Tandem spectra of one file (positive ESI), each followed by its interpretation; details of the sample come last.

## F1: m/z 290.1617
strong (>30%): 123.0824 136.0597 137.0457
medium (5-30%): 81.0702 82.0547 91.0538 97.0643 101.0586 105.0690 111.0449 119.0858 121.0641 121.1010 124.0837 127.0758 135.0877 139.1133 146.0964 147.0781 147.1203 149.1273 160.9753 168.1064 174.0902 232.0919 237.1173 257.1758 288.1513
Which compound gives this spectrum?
Best ion formula, uncertain: C13H24NO6+. A better scan would help confirm this. RT = 141 s.
Peaks: m/z 81.0702 C6H9+ | m/z 91.0538 C7H7+ loss of C6H17NO6 | m/z 97.0643 C6H9O+ loss of C7H15NO5 | m/z 105.0690 C8H9+ loss of C5H15NO6 | m/z 111.0449 C6H7O2+ loss of C7H17NO4 | m/z 119.0858 C9H11+ loss of C4H13NO6 | m/z 121.0641 C8H9O+ loss of C5H15NO5 | m/z 121.1010 C9H13+ loss of C4H11NO6 | m/z 127.0758 C7H11O2+ loss of C6H13NO4 | m/z 136.0597 C4H10NO4+ loss of C9H14O2 | m/z 137.0457 C4H9O5+ loss of C9H15NO | m/z 139.1133 C9H15O+ loss of C4H9NO5 | m/z 146.0964 C10H12N+ loss of C3H12O6

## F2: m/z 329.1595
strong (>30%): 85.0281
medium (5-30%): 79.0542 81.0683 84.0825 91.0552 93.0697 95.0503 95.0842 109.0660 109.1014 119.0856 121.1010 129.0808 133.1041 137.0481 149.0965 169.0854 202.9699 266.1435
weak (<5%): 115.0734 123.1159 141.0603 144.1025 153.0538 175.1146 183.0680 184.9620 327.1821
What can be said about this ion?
Ion C16H25O7+, likely [M+H]+ of C16H24O7; structure open. RT = 146 s.
Peaks: m/z 79.0542 C6H7+ | m/z 85.0281 C4H5O2+ | m/z 91.0552 C7H7+ | m/z 93.0697 C7H9+ | m/z 95.0503 C6H7O+ | m/z 109.0660 C7H9O+ | m/z 109.1014 C8H13+ | m/z 119.0856 C9H11+ | m/z 121.1010 C9H13+ | m/z 123.1159 C9H15+ | m/z 149.0965 C10H13O+ loss of C6H12O6 | m/z 153.0538 C8H9O3+ loss of C8H16O4 | m/z 169.0854 C9H13O3+ loss of C7H12O4
Structure candidates for C16H24O7 [M+H]+, most likely first: CC1=CC(=O)C(=C(C)COC2OC(CO)C(O)C(O)C2O)CC1 0.14 | Patriridoside G, C=C1COC2(COC3OC(CO)C(O)C(O)C3O)C(C)=CCC12 0.04 | none of these 0.82

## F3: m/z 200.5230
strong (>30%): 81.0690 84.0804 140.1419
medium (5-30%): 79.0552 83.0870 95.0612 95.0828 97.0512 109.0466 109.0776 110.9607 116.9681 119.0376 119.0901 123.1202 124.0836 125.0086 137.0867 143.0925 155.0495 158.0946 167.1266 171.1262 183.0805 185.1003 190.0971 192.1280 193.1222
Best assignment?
Not annotated. RT = 146 s

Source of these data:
Organism or sample type: Mus musculus
Mass spectrometer: maXis
Study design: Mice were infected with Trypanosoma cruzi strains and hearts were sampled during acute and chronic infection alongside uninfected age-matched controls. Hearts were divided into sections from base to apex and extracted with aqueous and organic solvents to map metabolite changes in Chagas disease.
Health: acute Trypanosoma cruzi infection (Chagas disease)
Material: heart tissue
Study: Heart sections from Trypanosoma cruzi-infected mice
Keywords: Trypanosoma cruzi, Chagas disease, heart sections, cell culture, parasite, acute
